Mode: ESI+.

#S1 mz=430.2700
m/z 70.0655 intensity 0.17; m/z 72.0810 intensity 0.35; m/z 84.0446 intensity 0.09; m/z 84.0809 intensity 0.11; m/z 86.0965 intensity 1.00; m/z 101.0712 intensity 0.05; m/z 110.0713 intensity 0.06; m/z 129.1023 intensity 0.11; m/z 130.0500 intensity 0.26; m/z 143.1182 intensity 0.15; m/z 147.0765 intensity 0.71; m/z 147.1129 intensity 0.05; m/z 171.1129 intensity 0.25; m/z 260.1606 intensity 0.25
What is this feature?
Candidate ion formulas, none certain: C24H36N3O4+ 0.53. The first would be C24H35N3O4 as [M+H]+. Assuming C24H36N3O4+: assigned ions: 260.1606 C11H22N3O4+, 171.1129 C8H15N2O2+, 147.1129 C6H15N2O2+, 147.0765 C5H11N2O3+, 143.1182 C7H15N2O+, 130.0500 C5H8NO3+, 110.0713 C5H8N3+, 101.0712 C4H9N2O+, 86.0965 C5H12N+, 84.0809 C5H10N+, 84.0446 C4H6NO+, 72.0810 C4H10N+, 70.0655 C4H8N+. Eluted at 0.9 min.

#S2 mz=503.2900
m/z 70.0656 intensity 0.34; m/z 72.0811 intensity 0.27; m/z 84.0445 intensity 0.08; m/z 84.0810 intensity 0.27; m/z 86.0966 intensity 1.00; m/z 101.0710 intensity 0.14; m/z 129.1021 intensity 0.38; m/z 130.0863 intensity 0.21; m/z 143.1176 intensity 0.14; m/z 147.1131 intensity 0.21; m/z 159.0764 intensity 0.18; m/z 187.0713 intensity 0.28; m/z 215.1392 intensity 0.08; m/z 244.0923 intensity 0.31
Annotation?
Candidate ion formulas, none certain: C23H43N4O6S+ 0.17. Low-mass fragments fit 159.0764 C6H11N2O3+, 147.1131 C6H15N2O2+, 130.0863 C6H12NO2+, 101.0710 C4H9N2O+, 86.0966 C5H12N+, 84.0810 C5H10N+, 84.0445 C4H6NO+, 72.0811 C4H10N+, 70.0656 C4H8N+. Possible markers: 86.0966 (leucine or isoleucine immonium), 84.0810 (lysine or pipecolate immonium), 70.0656 (proline immonium). Eluted at 1.0 min.

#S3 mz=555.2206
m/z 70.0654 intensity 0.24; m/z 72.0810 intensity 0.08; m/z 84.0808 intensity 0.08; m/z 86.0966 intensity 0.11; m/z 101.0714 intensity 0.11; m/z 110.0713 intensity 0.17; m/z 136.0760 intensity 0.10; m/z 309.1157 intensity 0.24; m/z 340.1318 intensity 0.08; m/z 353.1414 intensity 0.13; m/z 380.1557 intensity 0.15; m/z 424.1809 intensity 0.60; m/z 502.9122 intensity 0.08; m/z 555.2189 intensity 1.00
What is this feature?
C21H36N6NaO8S+; most likely C21H36N6O8S as [M+Na]+. No structure assigned. Likely class: Polypeptides. This scan alone may not settle the call. (p = 0.90). Eluted at 1.0 min.
Peak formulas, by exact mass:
  555.2189 = precursor
  424.1809 = C16H27N5NaO7+ (C5H9NOS lost)
  136.0760 = C8H10NO+
  110.0713 = C5H8N3+
  101.0714 = C4H9N2O+
  86.0966 = C5H12N+
  84.0808 = C5H10N+
  72.0810 = C4H10N+
  70.0654 = C4H8N+
Chance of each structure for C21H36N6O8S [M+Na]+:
  CSCCC(NC(=O)C(C)NC(=O)C1CCCN1C(=O)C(NC(=O)C(N)CC(N)=O)C(C)O)C(=O)O (in silico) (12%)
  other (88%)

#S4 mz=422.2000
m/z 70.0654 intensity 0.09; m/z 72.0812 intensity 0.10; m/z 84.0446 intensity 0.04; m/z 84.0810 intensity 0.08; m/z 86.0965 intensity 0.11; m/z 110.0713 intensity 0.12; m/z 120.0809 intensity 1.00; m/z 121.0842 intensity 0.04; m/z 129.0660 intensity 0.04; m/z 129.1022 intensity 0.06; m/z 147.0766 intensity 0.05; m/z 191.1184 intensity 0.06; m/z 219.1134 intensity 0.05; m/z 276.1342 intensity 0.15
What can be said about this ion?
Low-mass fragments fit 120.0809 C8H10N+, 110.0713 C5H8N3+, 86.0965 C5H12N+, 84.0810 C5H10N+, 72.0812 C4H10N+, 70.0654 C4H8N+. Possible markers: 120.0809 (phenylalanine immonium). Eluted at 1.0 min.

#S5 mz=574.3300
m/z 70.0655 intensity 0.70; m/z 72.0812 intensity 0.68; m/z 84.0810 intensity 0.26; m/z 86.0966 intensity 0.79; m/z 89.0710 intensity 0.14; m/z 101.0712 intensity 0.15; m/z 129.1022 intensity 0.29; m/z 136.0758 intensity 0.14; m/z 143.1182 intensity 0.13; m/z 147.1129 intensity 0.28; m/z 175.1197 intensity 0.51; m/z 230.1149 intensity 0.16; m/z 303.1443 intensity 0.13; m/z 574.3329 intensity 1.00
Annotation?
Low-mass fragments fit 147.1129 C6H15N2O2+, 143.1182 C7H15N2O+, 136.0758 C8H10NO+, 101.0712 C4H9N2O+, 89.0710 C3H9N2O+, 86.0966 C5H12N+, 84.0810 C5H10N+, 72.0812 C4H10N+, 70.0655 C4H8N+. Possible markers: 136.0758 (tyrosine immonium), 86.0966 (leucine or isoleucine immonium), 84.0810 (lysine or pipecolate immonium). Eluted at 1.1 min.

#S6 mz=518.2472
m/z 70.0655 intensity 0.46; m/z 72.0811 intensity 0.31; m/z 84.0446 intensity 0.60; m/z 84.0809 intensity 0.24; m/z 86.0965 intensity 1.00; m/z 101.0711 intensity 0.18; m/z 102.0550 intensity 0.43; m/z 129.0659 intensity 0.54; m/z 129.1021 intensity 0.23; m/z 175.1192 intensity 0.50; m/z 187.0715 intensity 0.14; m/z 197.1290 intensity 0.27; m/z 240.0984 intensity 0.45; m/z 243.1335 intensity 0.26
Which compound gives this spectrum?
C21H36N5O10+; most likely C21H35N5O10 as [M+H]+. No structure assigned. (p = 0.71). Eluted at 0.9 min.
Peak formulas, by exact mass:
  243.1335 = C11H19N2O4+
  240.0984 = C10H14N3O4+
  197.1290 = C10H17N2O2+
  187.0715 = C7H11N2O4+
  175.1192 = C6H15N4O2+
  129.0659 = C5H9N2O2+
  102.0550 = C4H8NO2+
  101.0711 = C4H9N2O+
  86.0965 = C5H12N+
  84.0809 = C5H10N+
  84.0446 = C4H6NO+
  72.0811 = C4H10N+
  70.0655 = C4H8N+

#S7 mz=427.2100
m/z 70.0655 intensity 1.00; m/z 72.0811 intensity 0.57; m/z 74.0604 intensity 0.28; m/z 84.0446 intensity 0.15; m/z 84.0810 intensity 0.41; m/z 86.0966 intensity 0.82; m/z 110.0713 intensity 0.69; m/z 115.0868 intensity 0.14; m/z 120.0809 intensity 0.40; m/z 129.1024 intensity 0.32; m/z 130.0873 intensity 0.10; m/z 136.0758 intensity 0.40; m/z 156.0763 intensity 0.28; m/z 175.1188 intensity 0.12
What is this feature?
Low-mass fragments fit 156.0763 C6H10N3O2+, 136.0758 C8H10NO+, 120.0809 C8H10N+, 115.0868 C5H11N2O+, 110.0713 C5H8N3+, 86.0966 C5H12N+, 84.0810 C5H10N+, 84.0446 C4H6NO+, 74.0604 C3H8NO+, 72.0811 C4H10N+, 70.0655 C4H8N+. Possible markers: 136.0758 (tyrosine immonium), 120.0809 (phenylalanine immonium), 110.0713 (histidine immonium). Eluted at 0.9 min.

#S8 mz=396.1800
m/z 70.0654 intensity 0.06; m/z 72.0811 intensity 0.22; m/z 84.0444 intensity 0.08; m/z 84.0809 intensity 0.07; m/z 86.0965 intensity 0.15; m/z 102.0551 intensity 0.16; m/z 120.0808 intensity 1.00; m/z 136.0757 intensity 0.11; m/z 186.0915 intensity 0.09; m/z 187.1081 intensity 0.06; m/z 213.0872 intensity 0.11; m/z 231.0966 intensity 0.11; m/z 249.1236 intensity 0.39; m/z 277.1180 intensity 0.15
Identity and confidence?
Candidate ion formulas, none certain: C15H30N3O7S+ 0.72. The first would be C15H29N3O7S as [M+H]+. Assuming C15H30N3O7S+: peaks explained: 277.1180 C14H17N2O4+, 249.1236 C13H17N2O3+, 213.0872 C9H13N2O4+, 187.1081 C8H15N2O3+, 186.0915 C12H12NO+, 136.0757 C8H10NO+, 120.0808 C8H10N+, 102.0551 C4H8NO2+, 86.0965 C5H12N+, 84.0809 C5H10N+, 84.0444 C4H6NO+, 72.0811 C4H10N+, 70.0654 C4H8N+. Eluted at 0.9 min.

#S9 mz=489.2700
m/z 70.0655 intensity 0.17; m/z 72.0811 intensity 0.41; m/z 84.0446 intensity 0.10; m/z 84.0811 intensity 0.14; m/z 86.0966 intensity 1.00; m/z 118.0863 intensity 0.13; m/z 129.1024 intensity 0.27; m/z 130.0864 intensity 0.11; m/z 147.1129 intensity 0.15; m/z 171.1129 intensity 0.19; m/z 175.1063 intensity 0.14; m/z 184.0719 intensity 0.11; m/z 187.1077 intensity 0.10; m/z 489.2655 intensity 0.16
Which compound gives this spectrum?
Candidate ion formulas, none certain: C25H37N4O6+ 0.09. Low-mass fragments fit 171.1129 C8H15N2O2+, 147.1129 C6H15N2O2+, 130.0864 C6H12NO2+, 118.0863 C5H12NO2+, 86.0966 C5H12N+, 84.0811 C5H10N+, 84.0446 C4H6NO+, 72.0811 C4H10N+, 70.0655 C4H8N+. Possible markers: 70.0655 (proline immonium). Eluted at 1.1 min.

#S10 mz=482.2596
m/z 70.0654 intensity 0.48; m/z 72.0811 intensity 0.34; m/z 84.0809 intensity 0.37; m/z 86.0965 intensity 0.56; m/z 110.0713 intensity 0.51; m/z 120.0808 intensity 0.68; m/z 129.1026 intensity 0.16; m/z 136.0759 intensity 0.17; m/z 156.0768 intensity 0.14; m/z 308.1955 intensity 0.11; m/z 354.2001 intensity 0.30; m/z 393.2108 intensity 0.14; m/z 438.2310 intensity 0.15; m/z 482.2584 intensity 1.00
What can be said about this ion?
Best ion formula, uncertain: C20H37N5NaO7+. (p = 0.75). Eluted at 1.0 min.
Peak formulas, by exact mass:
  482.2584 = precursor
  438.2310 = C18H33N5NaO6+ (C2H4O lost)
  393.2108 = C17H30N4NaO5+ (C3H7NO2 lost)
  308.1955 = C14H27N3NaO3+ (C6H10N2O4 lost)
  156.0768 = C6H10N3O2+
  136.0759 = C8H10NO+
  120.0808 = C8H10N+
  110.0713 = C5H8N3+
  86.0965 = C5H12N+
  84.0809 = C5H10N+
  72.0811 = C4H10N+
  70.0654 = C4H8N+

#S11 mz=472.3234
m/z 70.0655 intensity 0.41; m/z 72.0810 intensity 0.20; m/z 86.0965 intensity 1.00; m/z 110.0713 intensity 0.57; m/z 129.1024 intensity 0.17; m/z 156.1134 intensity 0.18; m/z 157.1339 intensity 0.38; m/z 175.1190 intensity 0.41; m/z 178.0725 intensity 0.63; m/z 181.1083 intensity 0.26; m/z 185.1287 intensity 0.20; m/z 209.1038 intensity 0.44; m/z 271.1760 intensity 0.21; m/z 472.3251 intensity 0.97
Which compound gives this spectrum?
C21H42N7O5+; most likely C21H41N7O5 as [M+H]+. No structure assigned. Likely class: Polypeptides. This scan alone may not settle the call. (p = 0.87). Eluted at 1.0 min.
Peak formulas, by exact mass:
  472.3251 = precursor
  271.1760 = C12H23N4O3+
  209.1038 = C9H13N4O2+
  185.1287 = C9H17N2O2+
  181.1083 = C8H13N4O+
  178.0725 = C7H8N5O+
  175.1190 = C6H15N4O2+
  157.1339 = C8H17N2O+
  156.1134 = C7H14N3O+
  110.0713 = C5H8N3+
  86.0965 = C5H12N+
  72.0810 = C4H10N+
  70.0655 = C4H8N+

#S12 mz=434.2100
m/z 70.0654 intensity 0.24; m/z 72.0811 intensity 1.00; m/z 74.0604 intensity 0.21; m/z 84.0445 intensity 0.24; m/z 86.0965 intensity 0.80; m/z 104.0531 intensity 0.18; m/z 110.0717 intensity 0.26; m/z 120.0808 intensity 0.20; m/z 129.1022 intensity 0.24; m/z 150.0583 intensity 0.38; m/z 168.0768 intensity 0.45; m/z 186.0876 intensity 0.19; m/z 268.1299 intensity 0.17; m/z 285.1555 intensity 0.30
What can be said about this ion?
Candidate ion formulas, none certain: C22H32N3O4S+ 0.39. Low-mass fragments fit 168.0768 C7H10N3O2+, 120.0808 C8H10N+, 86.0965 C5H12N+, 84.0445 C4H6NO+, 74.0604 C3H8NO+, 72.0811 C4H10N+, 70.0654 C4H8N+. Possible markers: 120.0808 (phenylalanine immonium), 86.0965 (leucine or isoleucine immonium), 84.0445 (glutamate or glutamine fragment). Eluted at 0.9 min.

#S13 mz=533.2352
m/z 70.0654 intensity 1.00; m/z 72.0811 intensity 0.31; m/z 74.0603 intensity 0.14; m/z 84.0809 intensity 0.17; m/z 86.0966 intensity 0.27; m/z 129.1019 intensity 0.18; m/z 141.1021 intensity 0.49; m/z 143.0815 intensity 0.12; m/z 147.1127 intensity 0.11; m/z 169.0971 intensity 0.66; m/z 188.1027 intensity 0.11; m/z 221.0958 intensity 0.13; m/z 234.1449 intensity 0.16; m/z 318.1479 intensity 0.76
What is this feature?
C21H37N6O8S+; most likely C21H36N6O8S as [M+H]+. No structure assigned. (p = 0.74). Eluted at 1.0 min.
Peak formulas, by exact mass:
  318.1479 = C13H24N3O4S+
  234.1449 = C9H20N3O4+
  188.1027 = C7H14N3O3+
  169.0971 = C8H13N2O2+
  147.1127 = C6H15N2O2+
  143.0815 = C6H11N2O2+
  141.1021 = C7H13N2O+
  86.0966 = C5H12N+
  84.0809 = C5H10N+
  74.0603 = C3H8NO+
  72.0811 = C4H10N+
  70.0654 = C4H8N+
Chance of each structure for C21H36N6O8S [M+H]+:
  CSCCC(NC(=O)C(C)NC(=O)C1CCCN1C(=O)C(NC(=O)C(N)CC(N)=O)C(C)O)C(=O)O (in silico) (11%)
  other (89%)

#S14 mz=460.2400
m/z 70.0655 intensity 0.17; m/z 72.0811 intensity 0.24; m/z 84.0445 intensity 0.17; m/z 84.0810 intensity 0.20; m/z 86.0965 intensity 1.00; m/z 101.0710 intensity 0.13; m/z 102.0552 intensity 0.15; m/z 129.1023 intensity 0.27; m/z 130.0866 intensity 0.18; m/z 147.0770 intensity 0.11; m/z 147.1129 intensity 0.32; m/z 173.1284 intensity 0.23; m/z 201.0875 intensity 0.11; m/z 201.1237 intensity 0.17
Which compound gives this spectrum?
C19H34N5O8+; most likely C19H33N5O8 as [M+H]+. No structure assigned. (p = 0.89). Eluted at 0.9 min.
Peak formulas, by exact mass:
  201.1237 = C9H17N2O3+
  201.0875 = C8H13N2O4+
  173.1284 = C8H17N2O2+
  147.1129 = C6H15N2O2+
  147.0770 = C5H11N2O3+
  130.0866 = C6H12NO2+
  102.0552 = C4H8NO2+
  101.0710 = C4H9N2O+
  86.0965 = C5H12N+
  84.0810 = C5H10N+
  84.0445 = C4H6NO+
  72.0811 = C4H10N+
  70.0655 = C4H8N+

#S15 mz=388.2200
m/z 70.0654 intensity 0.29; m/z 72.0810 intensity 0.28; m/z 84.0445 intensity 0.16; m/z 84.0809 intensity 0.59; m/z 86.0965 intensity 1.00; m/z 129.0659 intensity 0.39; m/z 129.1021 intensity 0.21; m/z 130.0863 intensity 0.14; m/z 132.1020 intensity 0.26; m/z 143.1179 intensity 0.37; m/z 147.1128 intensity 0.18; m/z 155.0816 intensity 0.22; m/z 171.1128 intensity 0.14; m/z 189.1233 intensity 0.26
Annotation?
C16H30N5O6+; most likely C16H29N5O6 as [M+H]+. No structure assigned. Likely class: Polypeptides. (p = 0.88). Eluted at 0.9 min.
Peak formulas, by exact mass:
  189.1233 = C8H17N2O3+ (C8H13N3O3 lost)
  171.1128 = C8H15N2O2+
  155.0816 = C7H11N2O2+
  147.1128 = C6H15N2O2+
  143.1179 = C7H15N2O+
  132.1020 = C6H14NO2+
  130.0863 = C6H12NO2+
  129.0659 = C5H9N2O2+
  86.0965 = C5H12N+
  84.0809 = C5H10N+
  84.0445 = C4H6NO+
  72.0810 = C4H10N+
  70.0654 = C4H8N+

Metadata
Sample origin: Mus musculus
Acquired on: Q Exactive
Preparation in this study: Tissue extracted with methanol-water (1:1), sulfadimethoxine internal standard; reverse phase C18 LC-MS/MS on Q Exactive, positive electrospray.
Extract: methanol-water (1:1)
Method: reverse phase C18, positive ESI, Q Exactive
Data set: ABX 3D Mouse Plates 1-16
Tags: 3DMouse
Accession: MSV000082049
